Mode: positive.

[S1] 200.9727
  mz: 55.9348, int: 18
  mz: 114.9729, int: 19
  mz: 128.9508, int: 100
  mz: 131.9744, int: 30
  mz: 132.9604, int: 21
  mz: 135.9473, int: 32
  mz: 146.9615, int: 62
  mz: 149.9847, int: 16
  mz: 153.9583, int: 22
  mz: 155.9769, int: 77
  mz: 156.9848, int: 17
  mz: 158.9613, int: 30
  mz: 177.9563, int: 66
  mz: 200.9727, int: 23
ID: Likely inorganic or metal-containing ion. This scan alone may not settle the call. (p = 0.78). RT = 4 s

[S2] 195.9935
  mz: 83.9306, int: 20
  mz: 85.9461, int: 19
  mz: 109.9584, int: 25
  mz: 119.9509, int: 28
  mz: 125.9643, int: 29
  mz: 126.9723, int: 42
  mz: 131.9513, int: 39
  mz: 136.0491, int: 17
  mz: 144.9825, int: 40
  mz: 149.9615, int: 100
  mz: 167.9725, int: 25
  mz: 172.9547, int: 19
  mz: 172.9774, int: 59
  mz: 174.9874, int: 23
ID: Likely inorganic or metal-containing ion. (p = 0.80). RT = 5 s

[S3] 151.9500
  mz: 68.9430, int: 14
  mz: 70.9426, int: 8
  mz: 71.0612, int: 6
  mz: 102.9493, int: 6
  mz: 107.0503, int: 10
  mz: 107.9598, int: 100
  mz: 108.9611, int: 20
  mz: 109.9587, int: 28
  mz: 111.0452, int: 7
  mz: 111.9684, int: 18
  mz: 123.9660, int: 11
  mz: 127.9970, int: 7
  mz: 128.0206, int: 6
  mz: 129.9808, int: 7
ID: Likely inorganic or metal-containing ion. (p = 0.80). RT = 5 s

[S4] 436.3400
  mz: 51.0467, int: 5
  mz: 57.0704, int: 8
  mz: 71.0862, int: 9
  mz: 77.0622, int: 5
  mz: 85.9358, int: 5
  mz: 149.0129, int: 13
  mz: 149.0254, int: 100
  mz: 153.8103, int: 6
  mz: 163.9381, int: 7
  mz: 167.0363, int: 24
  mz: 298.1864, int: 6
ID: C26H46NO4+; most likely C26H42O4 as [M+NH4]+. No structure assigned. RT = 6 s

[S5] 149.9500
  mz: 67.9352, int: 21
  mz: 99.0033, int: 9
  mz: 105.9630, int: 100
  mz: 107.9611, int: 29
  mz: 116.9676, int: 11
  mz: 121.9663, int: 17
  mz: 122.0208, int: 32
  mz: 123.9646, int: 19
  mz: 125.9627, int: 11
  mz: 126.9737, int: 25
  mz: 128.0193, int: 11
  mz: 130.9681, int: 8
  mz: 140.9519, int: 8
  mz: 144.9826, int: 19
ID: Likely inorganic or metal-containing ion. (p = 0.80). RT = 7 s

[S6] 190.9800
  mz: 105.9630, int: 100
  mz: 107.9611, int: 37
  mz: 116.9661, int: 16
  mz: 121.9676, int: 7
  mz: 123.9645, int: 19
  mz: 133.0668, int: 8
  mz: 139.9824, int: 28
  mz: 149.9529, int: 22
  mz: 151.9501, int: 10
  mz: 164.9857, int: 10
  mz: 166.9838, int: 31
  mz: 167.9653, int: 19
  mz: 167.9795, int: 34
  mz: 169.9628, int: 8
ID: Likely inorganic or metal-containing ion. (p = 0.80). RT = 7 s

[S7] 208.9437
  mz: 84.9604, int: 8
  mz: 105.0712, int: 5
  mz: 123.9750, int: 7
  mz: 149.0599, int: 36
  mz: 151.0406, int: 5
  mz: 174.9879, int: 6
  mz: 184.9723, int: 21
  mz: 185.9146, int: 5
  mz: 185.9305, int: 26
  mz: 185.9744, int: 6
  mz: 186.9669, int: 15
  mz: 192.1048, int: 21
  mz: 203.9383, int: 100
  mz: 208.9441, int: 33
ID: Likely inorganic or metal-containing ion. (p = 0.80). RT = 9 s

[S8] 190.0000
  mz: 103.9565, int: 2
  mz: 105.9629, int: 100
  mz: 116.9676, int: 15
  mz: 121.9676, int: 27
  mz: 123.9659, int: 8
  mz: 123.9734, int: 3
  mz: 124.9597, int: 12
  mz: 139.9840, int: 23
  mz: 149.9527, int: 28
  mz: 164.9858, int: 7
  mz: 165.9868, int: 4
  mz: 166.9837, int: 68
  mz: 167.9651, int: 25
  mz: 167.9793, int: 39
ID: Likely inorganic or metal-containing ion. (p = 0.80). RT = 9 s

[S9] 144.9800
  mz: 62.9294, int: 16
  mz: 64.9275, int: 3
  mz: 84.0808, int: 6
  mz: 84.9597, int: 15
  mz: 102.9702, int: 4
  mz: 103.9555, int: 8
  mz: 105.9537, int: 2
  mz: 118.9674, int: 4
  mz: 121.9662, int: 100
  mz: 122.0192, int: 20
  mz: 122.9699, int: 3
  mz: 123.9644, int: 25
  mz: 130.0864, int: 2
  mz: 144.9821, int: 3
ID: Likely inorganic or metal-containing ion. (p = 0.80). RT = 16 s

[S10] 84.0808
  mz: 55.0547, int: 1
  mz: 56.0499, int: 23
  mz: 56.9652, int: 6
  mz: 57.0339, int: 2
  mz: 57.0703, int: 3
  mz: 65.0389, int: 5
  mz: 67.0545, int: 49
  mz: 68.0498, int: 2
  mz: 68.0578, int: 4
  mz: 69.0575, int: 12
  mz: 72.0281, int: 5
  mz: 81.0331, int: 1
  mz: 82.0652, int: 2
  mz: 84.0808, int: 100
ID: C5H10N+; most likely C5H9N as [M+H]+. No structure assigned. (p = 0.83). RT = 17 s.
Peak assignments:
  56.0499: C3H6N+ loss of C2H4
  57.0703: C4H9+ loss of HCN
  67.0545: C5H7+ loss of NH3
  68.0498: C4H6N+ loss of CH4
  84.0808: precursor

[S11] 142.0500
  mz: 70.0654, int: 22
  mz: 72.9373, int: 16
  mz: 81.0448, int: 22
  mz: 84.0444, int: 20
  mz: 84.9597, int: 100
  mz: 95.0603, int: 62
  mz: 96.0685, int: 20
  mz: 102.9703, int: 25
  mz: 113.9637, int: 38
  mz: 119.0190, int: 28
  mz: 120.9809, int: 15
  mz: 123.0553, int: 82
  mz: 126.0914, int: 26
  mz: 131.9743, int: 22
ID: Ion formula probably C6H8NO3+. Another ion of the same compound would help confirm this. RT = 18 s

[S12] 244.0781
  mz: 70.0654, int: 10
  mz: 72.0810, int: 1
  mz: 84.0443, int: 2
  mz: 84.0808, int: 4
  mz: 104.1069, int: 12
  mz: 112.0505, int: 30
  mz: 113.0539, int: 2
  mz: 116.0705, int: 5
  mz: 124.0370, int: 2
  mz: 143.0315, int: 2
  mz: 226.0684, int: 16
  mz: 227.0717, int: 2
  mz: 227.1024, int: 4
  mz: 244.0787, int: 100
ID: C8H15NNaO6+; most likely C8H15NO6 as [M+Na]+. No structure assigned. Likely class: Organooxygen compounds. (p = 0.77). RT = 19 s.
Peak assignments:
  70.0654: C4H8N+ loss of C4H7NaO6
  72.0810: C4H10N+ loss of C4H5NaO6
  84.0443: C4H6NO+ loss of C4H9NaO5
  84.0808: C5H10N+ loss of C3H5NaO6
  104.1069: C5H14NO+ loss of C3HNaO5
  116.0705: C5H10NO2+ loss of C3H5NaO4
  124.0370: C4H7NNaO2+ loss of C4H8O4
  143.0315: C4H8NaO4+ loss of C4H7NO2
  226.0684: C8H13NNaO5+ loss of H2O
  244.0787: precursor
Chance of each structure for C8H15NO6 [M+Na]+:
  N-Acetyl-D-Mannosamine, CC(=O)NC(C=O)C(O)C(O)C(O)CO: 0.21
  N-acetylglucosamine, CC(=O)NC1C(O)OC(CO)C(O)C1O: 0.11
  something else: 0.68

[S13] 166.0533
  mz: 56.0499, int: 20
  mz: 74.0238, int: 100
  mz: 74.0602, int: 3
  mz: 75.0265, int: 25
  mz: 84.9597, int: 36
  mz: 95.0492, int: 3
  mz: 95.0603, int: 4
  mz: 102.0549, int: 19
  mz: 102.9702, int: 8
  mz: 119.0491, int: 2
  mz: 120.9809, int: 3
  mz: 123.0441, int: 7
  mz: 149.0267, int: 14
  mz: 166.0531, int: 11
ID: [M+H]+ of C5H11NO3S, probably Methionine sulfoxide, C[S+]([O-])CCC(N)C(=O)O. (p = 0.81). RT = 20 s.
Peak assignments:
  56.0499: C3H6N+ loss of C2H6O3S
  74.0238: C2H4NO2+ loss of C3H8OS
  102.0549: C4H8NO2+ (piece *CCC(N)C(=O)O)
  149.0267: C5H9O3S+ loss of NH3
  166.0531: precursor
Chance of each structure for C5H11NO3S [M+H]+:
  Methionine sulfoxide, C[S+]([O-])CCC(N)C(=O)O: 0.81
  something else: 0.19

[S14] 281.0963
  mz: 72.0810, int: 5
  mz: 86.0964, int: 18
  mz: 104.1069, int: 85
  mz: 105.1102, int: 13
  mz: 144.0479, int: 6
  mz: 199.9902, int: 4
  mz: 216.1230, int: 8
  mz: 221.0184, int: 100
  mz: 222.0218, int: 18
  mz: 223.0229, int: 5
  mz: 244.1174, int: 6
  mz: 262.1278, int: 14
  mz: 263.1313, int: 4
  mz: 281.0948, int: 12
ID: [M+Na]+ of C8H20NO6P, probably Glycero-3-phosphocholine, C[N+](C)(C)CCOP(=O)([O-])OCC(O)CO. Likely class: Glycerophospholipids. What was isolated is the M+1 isotope of that ion. (p = 0.83). RT = 21 s

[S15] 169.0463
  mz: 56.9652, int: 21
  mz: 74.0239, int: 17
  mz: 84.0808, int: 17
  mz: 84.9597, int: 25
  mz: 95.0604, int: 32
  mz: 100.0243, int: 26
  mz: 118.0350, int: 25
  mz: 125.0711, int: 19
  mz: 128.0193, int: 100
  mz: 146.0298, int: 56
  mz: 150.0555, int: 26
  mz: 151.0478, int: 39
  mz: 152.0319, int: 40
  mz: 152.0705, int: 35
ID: Fragments with one fitting formula: 95.0604 C5H7N2+. RT = 24 s

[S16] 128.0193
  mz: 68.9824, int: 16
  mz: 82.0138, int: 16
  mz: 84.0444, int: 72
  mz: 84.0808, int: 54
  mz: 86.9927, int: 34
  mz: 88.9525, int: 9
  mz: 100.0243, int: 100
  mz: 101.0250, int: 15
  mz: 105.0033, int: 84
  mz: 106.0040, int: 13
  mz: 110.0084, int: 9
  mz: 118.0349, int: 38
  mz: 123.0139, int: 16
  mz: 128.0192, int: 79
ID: Reads as magnesium adduct ion (MgC3H6NO3+). (p = 0.73). RT = 24 s

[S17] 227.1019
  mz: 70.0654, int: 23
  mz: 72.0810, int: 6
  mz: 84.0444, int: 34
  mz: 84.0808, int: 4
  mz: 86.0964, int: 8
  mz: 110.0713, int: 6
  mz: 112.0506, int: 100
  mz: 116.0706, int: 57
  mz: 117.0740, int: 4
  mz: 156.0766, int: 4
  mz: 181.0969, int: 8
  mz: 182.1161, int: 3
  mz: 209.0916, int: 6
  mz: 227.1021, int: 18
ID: C10H15N2O4+; most likely C10H14N2O4 as [M+H]+. No structure assigned. (p = 0.86). RT = 26 s.
Peak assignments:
  70.0654: C4H8N+ loss of C6H7NO4
  72.0810: C4H10N+ loss of C6H5NO4
  84.0444: C4H6NO+ loss of C6H9NO3
  84.0808: C5H10N+ loss of C5H5NO4
  86.0964: C5H12N+ loss of C5H3NO4
  116.0706: C5H10NO2+ loss of C5H5NO2
  181.0969: C9H13N2O2+ loss of CH2O2
  209.0916: C10H13N2O3+ loss of H2O
  227.1021: precursor
Chance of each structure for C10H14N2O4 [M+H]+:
  PyroGlu-Pro, O=C1CCC(C(=O)N2CCCC2C(=O)O)N1: 0.30
  something else: 0.70

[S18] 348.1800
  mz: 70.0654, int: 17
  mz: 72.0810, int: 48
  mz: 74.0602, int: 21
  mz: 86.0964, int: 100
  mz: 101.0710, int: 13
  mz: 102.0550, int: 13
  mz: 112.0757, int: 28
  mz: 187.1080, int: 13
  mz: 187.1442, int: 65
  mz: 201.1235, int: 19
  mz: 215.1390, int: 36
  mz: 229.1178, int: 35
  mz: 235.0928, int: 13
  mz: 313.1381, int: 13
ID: Fragments with one fitting formula: 102.0550 C4H8NO2+, 101.0710 C4H9N2O+, 86.0964 C5H12N+, 74.0602 C3H8NO+, 72.0810 C4H10N+, 70.0654 C4H8N+. Possible markers: 86.0964 (leucine or isoleucine immonium), 70.0654 (proline immonium). RT = 32 s

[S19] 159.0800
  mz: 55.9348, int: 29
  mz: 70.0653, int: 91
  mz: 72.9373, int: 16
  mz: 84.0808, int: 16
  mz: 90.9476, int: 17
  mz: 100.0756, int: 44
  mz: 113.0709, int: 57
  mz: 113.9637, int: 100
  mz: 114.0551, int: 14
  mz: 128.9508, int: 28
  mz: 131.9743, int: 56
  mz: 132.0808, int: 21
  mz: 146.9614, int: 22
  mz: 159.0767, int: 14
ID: Fragments with one fitting formula: 84.0808 C5H10N+. Possible markers: 84.0808 (lysine or pipecolate immonium). RT = 34 s

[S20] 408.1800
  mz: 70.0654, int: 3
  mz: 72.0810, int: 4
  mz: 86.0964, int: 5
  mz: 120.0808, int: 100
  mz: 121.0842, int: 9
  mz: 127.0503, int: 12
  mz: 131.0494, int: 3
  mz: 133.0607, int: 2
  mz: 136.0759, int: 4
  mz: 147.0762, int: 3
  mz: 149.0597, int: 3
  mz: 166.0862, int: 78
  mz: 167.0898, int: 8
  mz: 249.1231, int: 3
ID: C19H26N3O7+; most likely C19H25N3O7 as [M+H]+. No structure assigned. (p = 0.76). RT = 36 s.
Peak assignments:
  86.0964: C5H12N+
  120.0808: C8H10N+
  127.0503: C5H7N2O2+
  166.0862: C9H12NO2+

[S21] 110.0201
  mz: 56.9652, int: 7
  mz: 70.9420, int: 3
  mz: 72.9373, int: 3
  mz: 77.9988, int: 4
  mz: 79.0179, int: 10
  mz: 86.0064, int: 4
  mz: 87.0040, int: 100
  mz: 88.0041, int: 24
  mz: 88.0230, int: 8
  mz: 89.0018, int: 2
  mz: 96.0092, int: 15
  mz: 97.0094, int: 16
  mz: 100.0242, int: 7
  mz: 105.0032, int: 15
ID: Reads as magnesium adduct ion (MgC2H4N3O+). (p = 0.91). RT = 38 s

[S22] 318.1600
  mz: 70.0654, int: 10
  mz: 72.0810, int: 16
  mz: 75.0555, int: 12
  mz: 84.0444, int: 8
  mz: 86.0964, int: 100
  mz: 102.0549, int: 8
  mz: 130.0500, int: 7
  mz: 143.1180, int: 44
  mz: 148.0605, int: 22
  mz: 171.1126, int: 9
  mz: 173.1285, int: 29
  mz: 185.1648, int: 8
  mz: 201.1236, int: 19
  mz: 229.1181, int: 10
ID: Fragments with one fitting formula: 130.0500 C5H8NO3+, 102.0549 C4H8NO2+, 86.0964 C5H12N+, 84.0444 C4H6NO+, 75.0555 C2H7N2O+, 72.0810 C4H10N+, 70.0654 C4H8N+. Possible markers: 86.0964 (leucine or isoleucine immonium). RT = 42 s

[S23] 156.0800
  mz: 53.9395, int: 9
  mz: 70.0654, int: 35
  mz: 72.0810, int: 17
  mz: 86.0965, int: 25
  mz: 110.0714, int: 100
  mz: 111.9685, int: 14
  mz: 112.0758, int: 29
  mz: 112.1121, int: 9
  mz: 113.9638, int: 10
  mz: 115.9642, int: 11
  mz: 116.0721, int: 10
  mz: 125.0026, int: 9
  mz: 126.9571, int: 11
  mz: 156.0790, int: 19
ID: No confident match or formula. RT = 45 s

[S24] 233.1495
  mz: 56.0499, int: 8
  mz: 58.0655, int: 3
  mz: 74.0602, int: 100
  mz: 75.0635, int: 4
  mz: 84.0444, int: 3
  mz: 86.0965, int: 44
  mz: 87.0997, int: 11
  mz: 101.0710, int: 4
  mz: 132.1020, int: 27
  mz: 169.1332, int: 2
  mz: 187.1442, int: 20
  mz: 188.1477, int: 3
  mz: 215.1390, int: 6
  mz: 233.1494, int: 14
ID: C10H21N2O4+; most likely C10H20N2O4 as [M+H]+. No structure assigned. Likely class: Carboxylic acids and derivatives. (p = 0.98). RT = 46 s.
Peak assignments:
  56.0499: C3H6N+ loss of C7H15NO4
  74.0602: C3H8NO+ loss of C7H13NO3
  86.0965: C5H12N+ loss of C5H9NO4
  132.1020: C6H14NO2+ loss of C4H7NO2
  187.1442: C9H19N2O2+ loss of CH2O2
  215.1390: C10H19N2O3+ loss of H2O
  233.1494: precursor
Chance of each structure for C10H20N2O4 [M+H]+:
  Threonylleucine, CC(C)CC(NC(=O)C(N)C(C)O)C(=O)O: 0.30
  Thr-Ile, CCC(C)C(NC(=O)C(N)C(C)O)C(=O)O: 0.10
  something else: 0.60

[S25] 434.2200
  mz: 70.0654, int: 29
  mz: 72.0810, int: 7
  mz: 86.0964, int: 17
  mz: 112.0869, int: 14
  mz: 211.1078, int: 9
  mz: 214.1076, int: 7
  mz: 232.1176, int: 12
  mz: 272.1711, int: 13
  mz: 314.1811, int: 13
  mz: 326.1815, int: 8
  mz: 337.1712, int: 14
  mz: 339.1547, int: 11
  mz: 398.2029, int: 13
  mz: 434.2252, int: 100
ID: Fragments with one fitting formula: 86.0964 C5H12N+, 72.0810 C4H10N+, 70.0654 C4H8N+. Possible markers: 86.0964 (leucine or isoleucine immonium), 70.0654 (proline immonium). RT = 47 s

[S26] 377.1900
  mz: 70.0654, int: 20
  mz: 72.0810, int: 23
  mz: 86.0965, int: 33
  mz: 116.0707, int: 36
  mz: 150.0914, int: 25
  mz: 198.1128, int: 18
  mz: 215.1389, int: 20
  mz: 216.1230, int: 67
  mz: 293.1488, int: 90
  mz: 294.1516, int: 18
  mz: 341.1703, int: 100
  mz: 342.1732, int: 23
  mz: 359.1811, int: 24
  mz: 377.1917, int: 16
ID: C16H29N2O8+; most likely C16H28N2O8 as [M+H]+. No structure assigned. Likely class: Carboxylic acids and derivatives. (p = 0.88). RT = 48 s.
Peak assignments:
  70.0654: C4H8N+
  72.0810: C4H10N+
  86.0965: C5H12N+
  116.0707: C5H10NO2+
  150.0914: C9H12NO+
  198.1128: C10H16NO3+ loss of C6H13NO5
  215.1389: C10H19N2O3+ loss of C6H10O5
  216.1230: C10H18NO4+ loss of C6H11NO4
  293.1488: C15H21N2O4+ loss of CH8O4
  341.1703: C16H25N2O6+ loss of 2 H2O
  359.1811: C16H27N2O7+ loss of H2O
  377.1917: precursor
Chance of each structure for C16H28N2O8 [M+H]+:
  CC(C)C(NCC(=O)C(O)C(O)C(O)CO)C(=O)N1CCCC1C(=O)O (in silico): 0.09
  CC(C)C(NCC1(O)OC(CO)C(O)C1O)C(=O)N1CCCC1C(=O)O (in silico): 0.05
  something else: 0.86

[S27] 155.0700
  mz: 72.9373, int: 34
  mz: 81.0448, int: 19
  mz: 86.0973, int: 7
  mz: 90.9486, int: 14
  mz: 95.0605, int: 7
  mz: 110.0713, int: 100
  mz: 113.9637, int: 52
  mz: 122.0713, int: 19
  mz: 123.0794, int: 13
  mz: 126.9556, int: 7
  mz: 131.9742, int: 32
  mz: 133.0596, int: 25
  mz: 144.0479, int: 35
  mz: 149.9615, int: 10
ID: Ion formula probably C8H11O3+. Some main peaks are unassigned, so the spectrum may be mixed. RT = 49 s

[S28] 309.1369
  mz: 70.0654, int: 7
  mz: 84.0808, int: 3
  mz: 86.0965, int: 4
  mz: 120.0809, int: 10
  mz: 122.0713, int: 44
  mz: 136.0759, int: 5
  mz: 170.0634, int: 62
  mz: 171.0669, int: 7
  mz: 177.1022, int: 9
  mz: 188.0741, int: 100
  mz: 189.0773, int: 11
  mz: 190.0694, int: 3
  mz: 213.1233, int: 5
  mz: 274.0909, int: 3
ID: Tentatively Cc1ncc(C[n+]2c(CCO)sc(CCO)c2C)c(N)n1 (C14H21N4O2S, [M]+). Likely class: Diazines. (p = 0.56). RT = 49 s.
Peak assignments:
  70.0654: C4H8N+
  86.0965: C5H12N+
  120.0809: C8H10N+ loss of C6H11N3O2S
  122.0713: C6H8N3+ loss of C8H13NO2S
  136.0759: C8H10NO+ loss of C6H11N3OS
  170.0634: C8H12NOS+ loss of C6H9N3O
  177.1022: C10H13N2O+ loss of C4H8N2OS
  188.0741: C8H14NO2S+ loss of C6H7N3
Chance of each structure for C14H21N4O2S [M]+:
  Cc1ncc(C[n+]2c(CCO)sc(CCO)c2C)c(N)n1: 0.56
  Cc1ncc(C[n+]2c(C(C)O)sc(CCO)c2C)c(N)n1: 0.03
  something else: 0.41

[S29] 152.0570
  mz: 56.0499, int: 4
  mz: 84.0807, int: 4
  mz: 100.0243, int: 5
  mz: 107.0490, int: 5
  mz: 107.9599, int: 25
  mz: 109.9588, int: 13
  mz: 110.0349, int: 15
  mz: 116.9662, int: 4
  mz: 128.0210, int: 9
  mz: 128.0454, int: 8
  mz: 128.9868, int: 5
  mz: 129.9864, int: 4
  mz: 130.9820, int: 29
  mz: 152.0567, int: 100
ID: Ion formula C5H6N5O+; adduct and structure open. RT = 49 s

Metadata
Source: Mus musculus
Acquired on: Q Exactive
Method: RPLC positive mode Q Exactive
Genotype: Ldlr knockout
Time: age 13.5 weeks
Treatment: intermittent hypoxia and hypercapnia
Health: obstructive sleep apnea model
Medium: high-fat diet
Material: feces
Dataset: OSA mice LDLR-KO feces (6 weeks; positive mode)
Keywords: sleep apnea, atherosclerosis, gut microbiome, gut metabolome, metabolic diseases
